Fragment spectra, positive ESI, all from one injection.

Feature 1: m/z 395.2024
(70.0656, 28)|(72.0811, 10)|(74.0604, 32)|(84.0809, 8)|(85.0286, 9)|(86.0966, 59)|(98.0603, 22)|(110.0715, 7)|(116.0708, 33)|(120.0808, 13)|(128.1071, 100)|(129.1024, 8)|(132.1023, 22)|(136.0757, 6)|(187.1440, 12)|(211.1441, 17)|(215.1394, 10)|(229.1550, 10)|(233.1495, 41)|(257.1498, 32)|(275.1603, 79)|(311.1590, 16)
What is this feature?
Tentative composition C16H31N2O9+. Estimated probability 0.64. Observed at 120 s.
Fragment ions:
m/z 70.0656 C4H8N+
m/z 72.0811 C4H10N+
m/z 74.0604 C3H8NO+
m/z 84.0809 C5H10N+
m/z 85.0286 C4H5O2+
m/z 86.0966 C5H12N+
m/z 98.0603 C5H8NO+
m/z 116.0708 C5H10NO2+
m/z 120.0808 C8H10N+
m/z 128.1071 C7H14NO+
m/z 129.1024 C6H13N2O+
m/z 132.1023 C6H14NO2+
m/z 136.0757 C8H10NO+
m/z 187.1440 C9H19N2O2+
m/z 211.1441 C11H19N2O2+
m/z 215.1394 C10H19N2O3+
m/z 229.1550 C11H21N2O3+
m/z 233.1495 C10H21N2O4+
m/z 257.1498 C12H21N2O4+
m/z 275.1603 C12H23N2O5+
m/z 311.1590 C15H23N2O5+ (loss of CH8O4)

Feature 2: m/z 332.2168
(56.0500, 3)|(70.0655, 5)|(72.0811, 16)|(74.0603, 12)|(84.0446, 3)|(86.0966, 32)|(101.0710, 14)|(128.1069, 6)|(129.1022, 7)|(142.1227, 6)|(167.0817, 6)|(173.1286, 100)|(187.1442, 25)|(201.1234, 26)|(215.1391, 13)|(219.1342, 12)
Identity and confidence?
Ion C15H30N3O5+, likely [M+H]+ of C15H29N3O5; structure open. Estimated probability 1.00. Observed at 107 s.
Fragment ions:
m/z 70.0655 C4H8N+
m/z 72.0811 C4H10N+
m/z 74.0603 C3H8NO+
m/z 86.0966 C5H12N+
m/z 101.0710 C4H9N2O+
m/z 128.1069 C7H14NO+
m/z 129.1022 C6H13N2O+
m/z 142.1227 C8H16NO+
m/z 167.0817 C8H11N2O2+
m/z 173.1286 C8H17N2O2+
m/z 187.1442 C9H19N2O2+
m/z 201.1234 C9H17N2O3+
m/z 215.1391 C10H19N2O3+
m/z 219.1342 C9H19N2O4+
Chance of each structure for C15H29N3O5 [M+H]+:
Thr-Val-Leu, CC(C)CC(NC(=O)C(NC(=O)C(N)C(C)O)C(C)C)C(=O)O 0.20
Thr-Val-Ile, CCC(C)C(NC(=O)C(NC(=O)C(N)C(C)O)C(C)C)C(=O)O 0.14
something else 0.66

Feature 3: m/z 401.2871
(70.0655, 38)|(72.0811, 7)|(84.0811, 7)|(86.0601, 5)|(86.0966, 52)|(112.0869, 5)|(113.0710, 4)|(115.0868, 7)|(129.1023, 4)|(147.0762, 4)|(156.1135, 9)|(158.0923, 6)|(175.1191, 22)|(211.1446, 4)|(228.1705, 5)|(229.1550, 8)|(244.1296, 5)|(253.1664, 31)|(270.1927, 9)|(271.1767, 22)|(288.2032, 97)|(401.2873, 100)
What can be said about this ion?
[M+H]+ of C18H36N6O4; a weak lead is Ile-Arg-Leu, CCC(C)C(N)C(=O)NC(CCCN=C(N)N)C(=O)NC(CC(C)C)C(=O)O or something close to it. Class: Polypeptides. Estimated probability 0.53. Observed at 113 s.
Fragment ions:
m/z 70.0655 C4H8N+
m/z 72.0811 C4H10N+
m/z 84.0811 C5H10N+
m/z 86.0601 C4H8NO+
m/z 86.0966 C5H12N+
m/z 112.0869 C5H10N3+
m/z 113.0710 C5H9N2O+
m/z 115.0868 C5H11N2O+
m/z 129.1023 C6H13N2O+
m/z 147.0762 C5H11N2O3+
m/z 156.1135 C7H14N3O+
m/z 158.0923 C6H12N3O2+
m/z 175.1191 C6H15N4O2+
m/z 211.1446 C11H19N2O2+
m/z 228.1705 C11H22N3O2+
m/z 229.1550 C11H21N2O3+
m/z 244.1296 C10H18N3O4+
m/z 253.1664 C12H21N4O2+
m/z 270.1927 C12H24N5O2+
m/z 271.1767 C12H23N4O3+
m/z 288.2032 C12H26N5O3+
m/z 401.2873 C18H37N6O4+ precursor

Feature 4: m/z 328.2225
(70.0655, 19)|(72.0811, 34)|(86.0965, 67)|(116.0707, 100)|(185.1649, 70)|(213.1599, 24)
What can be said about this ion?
[M+H]+ of C16H29N3O4; a weak lead is Leu-Val-Pro, CC(C)CC(N)C(=O)NC(C(=O)N1CCCC1C(=O)O)C(C)C or something close to it. Class: Carboxylic acids and derivatives. Estimated probability 0.52. Observed at 89 s.
Fragment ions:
m/z 70.0655 C4H8N+
m/z 72.0811 C4H10N+
m/z 86.0965 C5H12N+
m/z 116.0707 C5H10NO2+
m/z 185.1649 C10H21N2O+
m/z 213.1599 C11H21N2O2+
Chance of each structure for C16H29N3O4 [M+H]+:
Ile-Val-Pro, CCC(C)C(N)C(=O)NC(C(=O)N1CCCC1C(=O)O)C(C)C 0.10
Val-Ile-Pro, CCC(C)C(NC(=O)C(N)C(C)C)C(=O)N1CCCC1C(=O)O 0.08
Leu-Val-Pro, CC(C)CC(N)C(=O)NC(C(=O)N1CCCC1C(=O)O)C(C)C 0.06
Val-Leu-Pro, CC(C)CC(NC(=O)C(N)C(C)C)C(=O)N1CCCC1C(=O)O 0.04
something else 0.72

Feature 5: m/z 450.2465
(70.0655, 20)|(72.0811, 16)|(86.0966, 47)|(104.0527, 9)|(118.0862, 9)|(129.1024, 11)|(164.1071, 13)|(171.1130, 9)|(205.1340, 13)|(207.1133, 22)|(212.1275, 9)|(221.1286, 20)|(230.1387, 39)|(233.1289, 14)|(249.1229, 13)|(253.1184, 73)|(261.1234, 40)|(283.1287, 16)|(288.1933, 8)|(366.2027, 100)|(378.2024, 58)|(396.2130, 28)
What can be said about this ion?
Probably not a sample metabolite as such: magnesium adduct ion, MgC18H39N4O5Cl+. Estimated probability 0.74. Observed at 114 s.

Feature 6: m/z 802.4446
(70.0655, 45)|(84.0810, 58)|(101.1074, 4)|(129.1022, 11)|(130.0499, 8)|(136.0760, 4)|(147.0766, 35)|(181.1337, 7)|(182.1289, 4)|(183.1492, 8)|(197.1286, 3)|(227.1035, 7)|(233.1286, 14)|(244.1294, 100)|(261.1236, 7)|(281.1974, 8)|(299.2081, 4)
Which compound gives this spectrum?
Likely CC(NC(=O)C(N)CCCCN)C(=O)NC(C(=O)N1CCCC1C(=O)NC(Cc1ccc(O)cc1)C(=O)N1CCCC1C(=O)NC(CCC(N)=O)C(=O)O)C(C)C or a close isomer (C38H59N9O10, [M+H]+). Class: Carboxylic acids and derivatives. Estimated probability 0.71. Observed at 95 s.
Fragment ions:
m/z 70.0655 C4H8N+
m/z 84.0810 C5H10N+
m/z 129.1022 C6H13N2O+
m/z 130.0499 C5H8NO3+
m/z 147.0766 C5H11N2O3+
m/z 181.1337 C10H17N2O+
m/z 182.1289 C9H16N3O+
m/z 183.1492 C10H19N2O+
m/z 233.1286 C13H17N2O2+
m/z 261.1236 C14H17N2O3+
Chance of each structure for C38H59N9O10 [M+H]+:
CC(NC(=O)C(N)CCCCN)C(=O)NC(C(=O)N1CCCC1C(=O)NC(Cc1ccc(O)cc1)C(=O)N1CCCC1C(=O)NC(CCC(N)=O)C(=O)O)C(C)C 0.71
something else 0.29

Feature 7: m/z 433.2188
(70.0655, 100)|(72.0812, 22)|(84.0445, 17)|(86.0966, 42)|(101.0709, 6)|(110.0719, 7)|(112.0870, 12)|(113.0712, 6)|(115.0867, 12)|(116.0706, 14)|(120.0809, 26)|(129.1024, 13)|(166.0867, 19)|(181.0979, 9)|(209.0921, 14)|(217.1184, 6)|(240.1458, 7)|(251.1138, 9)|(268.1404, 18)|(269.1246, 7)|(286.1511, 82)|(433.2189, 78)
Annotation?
Ion C20H29N6O5+, likely [M+H]+ of C20H28N6O5; structure open. Estimated probability 0.84. Observed at 117 s.
Fragment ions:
m/z 70.0655 C4H8N+
m/z 72.0812 C4H10N+
m/z 84.0445 C4H6NO+
m/z 86.0966 C5H12N+
m/z 101.0709 C4H9N2O+
m/z 110.0719 C5H8N3+
m/z 112.0870 C5H10N3+
m/z 113.0712 C5H9N2O+
m/z 115.0867 C5H11N2O+
m/z 116.0706 C5H10NO2+
m/z 120.0809 C8H10N+
m/z 129.1024 C6H13N2O+
m/z 166.0867 C9H12NO2+
m/z 181.0979 C9H13N2O2+
m/z 209.0921 C10H13N2O3+
m/z 217.1184 C9H17N2O4+
m/z 240.1458 C10H18N5O2+
m/z 251.1138 C11H15N4O3+
m/z 268.1404 C11H18N5O3+
m/z 269.1246 C11H17N4O4+
m/z 286.1511 C11H20N5O4+
m/z 433.2189 C20H29N6O5+ precursor
Chance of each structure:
N=C(N)NCCCC(NC(=O)C1CCC(=O)N1)C(=O)NC(Cc1ccccc1)C(=O)O as [M+H]+ (in silico) 0.16
Glu-Arg-Phe, NC(N)=NCCCC(NC(=O)C(N)CCC(=O)O)C(=O)NC(Cc1ccccc1)C(=O)O as [M+H-H2O]+ 0.05
something else 0.79

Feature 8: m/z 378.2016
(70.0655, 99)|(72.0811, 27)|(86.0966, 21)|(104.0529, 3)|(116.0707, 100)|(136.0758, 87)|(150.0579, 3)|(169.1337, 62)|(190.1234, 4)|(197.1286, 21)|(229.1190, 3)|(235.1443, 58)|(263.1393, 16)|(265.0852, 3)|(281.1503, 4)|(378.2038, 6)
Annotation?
[M+H]+ of C19H27N3O5; a weak lead is Tyr-Val-Pro, CC(C)C(NC(=O)C(N)Cc1ccc(O)cc1)C(=O)N1CCCC1C(=O)O or something close to it. Class: Carboxylic acids and derivatives. Estimated probability 0.52. Observed at 99 s.
Fragment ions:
m/z 70.0655 C4H8N+
m/z 72.0811 C4H10N+
m/z 86.0966 C5H12N+
m/z 116.0707 C5H10NO2+
m/z 136.0758 C8H10NO+
m/z 169.1337 C9H17N2O+
m/z 190.1234 C12H16NO+
m/z 197.1286 C10H17N2O2+
m/z 235.1443 C13H19N2O2+
m/z 263.1393 C14H19N2O3+
m/z 378.2038 C19H28N3O5+ precursor
Chance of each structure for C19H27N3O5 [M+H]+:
Val-Tyr-Pro, CC(C)C(N)C(=O)NC(Cc1ccc(O)cc1)C(=O)N1CCCC1C(=O)O 0.27
Tyr-Val-Pro, CC(C)C(NC(=O)C(N)Cc1ccc(O)cc1)C(=O)N1CCCC1C(=O)O 0.20
something else 0.53

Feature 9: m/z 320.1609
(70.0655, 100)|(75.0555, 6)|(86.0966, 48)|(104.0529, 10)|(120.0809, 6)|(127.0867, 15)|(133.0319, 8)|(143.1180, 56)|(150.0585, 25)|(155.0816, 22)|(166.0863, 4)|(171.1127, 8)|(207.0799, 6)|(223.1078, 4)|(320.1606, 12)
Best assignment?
Ion C16H22N3O4+, likely [M+H]+ of C16H21N3O4; structure open. Estimated probability 0.71. Observed at 116 s.
Fragment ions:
m/z 70.0655 C4H8N+
m/z 75.0555 C2H7N2O+
m/z 86.0966 C5H12N+
m/z 120.0809 C8H10N+
m/z 127.0867 C6H11N2O+
m/z 143.1180 C7H15N2O+
m/z 155.0816 C7H11N2O2+
m/z 171.1127 C8H15N2O2+
m/z 207.0799 C15H11O+
m/z 320.1606 C16H22N3O4+ precursor
Chance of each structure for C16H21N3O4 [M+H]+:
Pro-Gly-Phe, O=C(CNC(=O)C1CCCN1)NC(Cc1ccccc1)C(=O)O 0.14
Phe-Pro-Gly, NC(Cc1ccccc1)C(=O)N1CCCC1C(=O)NCC(=O)O 0.08
Gly-Pro-Phe, NCC(=O)N1CCCC1C(=O)NC(Cc1ccccc1)C(=O)O 0.06
something else 0.72

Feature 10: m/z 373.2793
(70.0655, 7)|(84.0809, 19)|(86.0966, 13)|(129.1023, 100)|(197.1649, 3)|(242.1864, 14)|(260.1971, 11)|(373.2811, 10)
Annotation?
[M+H]+ of C18H36N4O4; a weak lead is Lys-Ile-Leu, CCC(C)C(NC(=O)C(N)CCCCN)C(=O)NC(CC(C)C)C(=O)O or something close to it. Class: Polypeptides. Estimated probability 0.52. Observed at 103 s.
Fragment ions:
m/z 70.0655 C4H8N+
m/z 84.0809 C5H10N+
m/z 86.0966 C5H12N+
m/z 129.1023 C6H13N2O+
m/z 242.1864 C12H24N3O2+
m/z 260.1971 C12H26N3O3+
m/z 373.2811 C18H37N4O4+ precursor

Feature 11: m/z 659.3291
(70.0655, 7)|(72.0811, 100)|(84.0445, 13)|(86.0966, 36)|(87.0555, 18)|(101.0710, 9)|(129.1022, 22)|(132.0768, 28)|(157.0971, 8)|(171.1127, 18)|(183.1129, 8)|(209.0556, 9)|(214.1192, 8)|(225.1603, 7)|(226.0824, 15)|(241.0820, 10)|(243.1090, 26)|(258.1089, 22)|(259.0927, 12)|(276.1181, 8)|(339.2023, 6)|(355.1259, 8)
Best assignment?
Fragments with one fitting formula: 101.0710 C4H9N2O+, 87.0555 C3H7N2O+, 86.0966 C5H12N+, 84.0445 C4H6NO+, 72.0811 C4H10N+, 70.0655 C4H8N+. Observed at 88 s.

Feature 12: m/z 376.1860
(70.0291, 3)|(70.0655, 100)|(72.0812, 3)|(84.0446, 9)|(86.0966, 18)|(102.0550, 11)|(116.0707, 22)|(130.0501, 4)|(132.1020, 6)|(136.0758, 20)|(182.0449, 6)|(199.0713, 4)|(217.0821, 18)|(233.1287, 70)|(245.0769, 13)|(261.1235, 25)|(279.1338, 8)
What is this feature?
[M+H]+ of C19H25N3O5; a weak lead is Pro-Tyr-Pro, O=C(NC(Cc1ccc(O)cc1)C(=O)N1CCCC1C(=O)O)C1CCCN1 or something close to it. Estimated probability 0.67. Observed at 85 s.
Fragment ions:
m/z 70.0655 C4H8N+
m/z 84.0446 C4H6NO+
m/z 86.0966 C5H12N+
m/z 102.0550 C4H8NO2+
m/z 116.0707 C5H10NO2+
m/z 130.0501 C5H8NO3+
m/z 132.1020 C6H14NO2+
m/z 136.0758 C8H10NO+
m/z 182.0449 C8H8NO4+
m/z 217.0821 C8H13N2O5+
m/z 233.1287 C13H17N2O2+
m/z 261.1235 C14H17N2O3+
m/z 279.1338 C14H19N2O4+ (loss of C5H7NO)
Chance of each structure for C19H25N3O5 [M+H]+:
Pro-Tyr-Pro, O=C(NC(Cc1ccc(O)cc1)C(=O)N1CCCC1C(=O)O)C1CCCN1 0.67
something else 0.33

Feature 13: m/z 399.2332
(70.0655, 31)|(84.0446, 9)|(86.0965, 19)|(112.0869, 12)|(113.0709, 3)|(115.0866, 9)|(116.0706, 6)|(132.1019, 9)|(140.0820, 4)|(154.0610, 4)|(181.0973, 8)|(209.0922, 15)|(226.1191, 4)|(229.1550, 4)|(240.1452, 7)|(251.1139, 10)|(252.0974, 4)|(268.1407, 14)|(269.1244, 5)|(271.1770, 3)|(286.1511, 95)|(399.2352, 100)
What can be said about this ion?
Probably not a sample metabolite as such: magnesium adduct ion, MgC18H35N2O6+. Estimated probability 0.51. Observed at 107 s.

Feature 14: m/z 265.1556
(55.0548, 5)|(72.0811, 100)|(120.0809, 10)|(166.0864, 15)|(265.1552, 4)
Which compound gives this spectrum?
Likely Valylphenylalanine, CC(C)C(N)C(=O)NC(Cc1ccccc1)C(=O)O or a close isomer (C14H20N2O3, [M+H]+). Class: Carboxylic acids and derivatives. Estimated probability 0.77. Observed at 108 s.
Fragment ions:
m/z 55.0548 C4H7+
m/z 72.0811 C4H10N+
m/z 120.0809 C8H10N+
m/z 166.0864 C9H12NO2+ (loss of C5H9NO)
m/z 265.1552 C14H21N2O3+ precursor
Chance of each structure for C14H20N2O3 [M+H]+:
Valylphenylalanine, CC(C)C(N)C(=O)NC(Cc1ccccc1)C(=O)O 0.77
something else 0.23

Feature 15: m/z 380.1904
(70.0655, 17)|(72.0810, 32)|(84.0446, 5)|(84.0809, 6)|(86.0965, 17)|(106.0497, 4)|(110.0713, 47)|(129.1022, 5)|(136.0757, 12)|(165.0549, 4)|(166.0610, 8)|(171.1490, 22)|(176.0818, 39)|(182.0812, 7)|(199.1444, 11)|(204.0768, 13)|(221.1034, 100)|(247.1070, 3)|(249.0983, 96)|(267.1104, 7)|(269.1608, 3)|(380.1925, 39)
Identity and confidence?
Ion C17H26N5O5+, likely [M+H]+ of C17H25N5O5; structure open. Estimated probability 0.73. Observed at 105 s.
Fragment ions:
m/z 70.0655 C4H8N+
m/z 72.0810 C4H10N+
m/z 84.0446 C4H6NO+
m/z 84.0809 C5H10N+
m/z 86.0965 C5H12N+
m/z 110.0713 C5H8N3+
m/z 129.1022 C6H13N2O+
m/z 136.0757 C8H10NO+
m/z 166.0610 C7H8N3O2+
m/z 171.1490 C9H19N2O+
m/z 176.0818 C9H10N3O+
m/z 182.0812 C9H12NO3+
m/z 199.1444 C10H19N2O2+
m/z 204.0768 C10H10N3O2+
m/z 221.1034 C10H13N4O2+
m/z 249.0983 C11H13N4O3+
m/z 380.1925 C17H26N5O5+ precursor

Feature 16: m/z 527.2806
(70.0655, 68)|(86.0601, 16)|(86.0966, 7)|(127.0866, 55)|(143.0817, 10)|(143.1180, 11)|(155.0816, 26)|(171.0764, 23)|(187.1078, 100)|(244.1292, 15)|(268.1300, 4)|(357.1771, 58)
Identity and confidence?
Ion C23H39N6O8+, likely [M+H]+ of C23H38N6O8; structure open. Estimated probability 0.87. Observed at 103 s.
Fragment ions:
m/z 70.0655 C4H8N+
m/z 86.0601 C4H8NO+
m/z 86.0966 C5H12N+
m/z 127.0866 C6H11N2O+
m/z 143.0817 C6H11N2O2+
m/z 143.1180 C7H15N2O+
m/z 155.0816 C7H11N2O2+
m/z 171.0764 C7H11N2O3+
m/z 187.1078 C8H15N2O3+
m/z 244.1292 C10H18N3O4+
m/z 268.1300 C12H18N3O4+
m/z 357.1771 C15H25N4O6+

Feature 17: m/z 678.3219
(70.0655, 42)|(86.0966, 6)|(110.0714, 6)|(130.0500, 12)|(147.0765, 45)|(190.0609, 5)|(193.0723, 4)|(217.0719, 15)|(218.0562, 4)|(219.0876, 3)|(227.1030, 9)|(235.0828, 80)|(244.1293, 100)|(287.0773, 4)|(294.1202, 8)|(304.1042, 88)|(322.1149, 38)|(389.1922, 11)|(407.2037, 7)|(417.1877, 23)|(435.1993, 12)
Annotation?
Tentative composition C29H44N9O10+. Class: Polypeptides. Estimated probability 0.85. Observed at 87 s.
Fragment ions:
m/z 70.0655 C4H8N+
m/z 86.0966 C5H12N+
m/z 110.0714 C5H8N3+
m/z 130.0500 C5H8NO3+
m/z 147.0765 C5H11N2O3+
m/z 190.0609 C9H8N3O2+
m/z 193.0723 C8H9N4O2+
m/z 235.0828 C10H11N4O3+
m/z 244.1293 C10H18N3O4+

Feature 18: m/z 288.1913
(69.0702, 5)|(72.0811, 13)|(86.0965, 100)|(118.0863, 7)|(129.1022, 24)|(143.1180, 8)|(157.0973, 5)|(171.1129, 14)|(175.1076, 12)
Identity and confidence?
[M+H]+ of C13H25N3O4; a weak lead is Ile-Gly-Val, CCC(C)C(N)C(=O)NCC(=O)NC(C(=O)O)C(C)C or something close to it. Class: Polypeptides. Estimated probability 0.57. Observed at 99 s.
Fragment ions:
m/z 69.0702 C5H9+
m/z 72.0811 C4H10N+
m/z 86.0965 C5H12N+
m/z 118.0863 C5H12NO2+
m/z 129.1022 C6H13N2O+
m/z 143.1180 C7H15N2O+
m/z 157.0973 C7H13N2O2+
m/z 171.1129 C8H15N2O2+
m/z 175.1076 C7H15N2O3+
Chance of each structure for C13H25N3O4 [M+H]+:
Ile-Gly-Val, CCC(C)C(N)C(=O)NCC(=O)NC(C(=O)O)C(C)C 0.57
Leu-Gly-Val, CC(C)CC(N)C(=O)NCC(=O)NC(C(=O)O)C(C)C 0.06
something else 0.37

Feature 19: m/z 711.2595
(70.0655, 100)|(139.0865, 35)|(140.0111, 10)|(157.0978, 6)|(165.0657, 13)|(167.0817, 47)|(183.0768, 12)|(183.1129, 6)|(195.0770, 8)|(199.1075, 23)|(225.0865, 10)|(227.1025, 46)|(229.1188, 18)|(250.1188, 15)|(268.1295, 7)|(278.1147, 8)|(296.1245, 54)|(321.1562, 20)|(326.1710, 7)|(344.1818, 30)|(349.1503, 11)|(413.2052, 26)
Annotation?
Fragments with one fitting formula: 167.0817 C8H11N2O2+, 70.0655 C4H8N+. Observed at 124 s.

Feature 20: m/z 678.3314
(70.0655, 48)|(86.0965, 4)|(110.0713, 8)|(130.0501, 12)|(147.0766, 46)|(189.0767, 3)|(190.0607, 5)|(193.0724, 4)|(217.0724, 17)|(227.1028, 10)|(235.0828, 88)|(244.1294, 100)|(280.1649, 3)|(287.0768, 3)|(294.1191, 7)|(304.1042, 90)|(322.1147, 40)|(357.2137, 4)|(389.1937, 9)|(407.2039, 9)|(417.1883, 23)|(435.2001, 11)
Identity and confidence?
Tentative composition C27H48N7O13+. Another ion of the same compound would help confirm this. Estimated probability 0.84. Observed at 86 s.
Fragment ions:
m/z 70.0655 C4H8N+
m/z 110.0713 C5H8N3+
m/z 130.0501 C5H8NO3+
m/z 147.0766 C5H11N2O3+
m/z 190.0607 C9H8N3O2+
m/z 193.0724 C8H9N4O2+
m/z 217.0724 C10H9N4O2+
m/z 227.1028 C10H15N2O4+
m/z 235.0828 C10H11N4O3+
m/z 244.1294 C10H18N3O4+
m/z 389.1937 C17H29N2O8+
m/z 417.1883 C18H29N2O9+

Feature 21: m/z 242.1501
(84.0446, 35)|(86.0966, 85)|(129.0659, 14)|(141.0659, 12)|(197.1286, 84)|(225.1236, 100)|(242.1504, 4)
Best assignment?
[M+H]+ of C11H19N3O3; a weak lead is CC(C)CC1NC(=O)C(CCC(N)=O)NC1=O or something close to it. Class: Carboxylic acids and derivatives. Estimated probability 0.64. Observed at 121 s.
Fragment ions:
m/z 84.0446 C4H6NO+
m/z 86.0966 C5H12N+
m/z 129.0659 C5H9N2O2+
m/z 141.0659 C6H9N2O2+
m/z 197.1286 C10H17N2O2+ (loss of CH3NO)
m/z 225.1236 C11H17N2O3+ (loss of NH3)
m/z 242.1504 C11H20N3O3+ precursor
Chance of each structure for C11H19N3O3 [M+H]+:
CC(C)CC1NC(=O)C(CCC(N)=O)NC1=O 0.64
3-(5-butan-2-yl-3,6-dioxopiperazin-2-yl)propanamide, CCC(C)C1NC(=O)C(CCC(N)=O)NC1=O (in silico) 0.03
something else 0.33

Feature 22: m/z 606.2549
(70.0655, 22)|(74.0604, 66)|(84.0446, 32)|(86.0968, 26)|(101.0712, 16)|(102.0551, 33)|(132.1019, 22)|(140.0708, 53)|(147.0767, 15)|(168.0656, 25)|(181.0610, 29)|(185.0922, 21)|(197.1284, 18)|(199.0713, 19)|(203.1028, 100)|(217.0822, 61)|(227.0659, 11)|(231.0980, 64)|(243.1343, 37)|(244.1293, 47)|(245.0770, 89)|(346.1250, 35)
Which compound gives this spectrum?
Fragments with one fitting formula: 147.0767 C5H11N2O3+, 140.0708 C7H10NO2+, 102.0551 C4H8NO2+, 101.0712 C4H9N2O+, 86.0968 C5H12N+, 84.0446 C4H6NO+, 74.0604 C3H8NO+, 70.0655 C4H8N+. Observed at 116 s.

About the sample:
Acquired on: Q Exactive
Preparation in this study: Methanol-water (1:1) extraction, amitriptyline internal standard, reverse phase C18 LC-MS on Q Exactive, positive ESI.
Run details: time: 0 h; medium: diluted BHI; extract: methanol-water (1:1); method: C18 reverse phase, positive ESI, Q Exactive; setting: anaerobic; run type: medium control; treatment: none (BHI only)
Dataset: Bacteroides thetaiotaomicron
Accession: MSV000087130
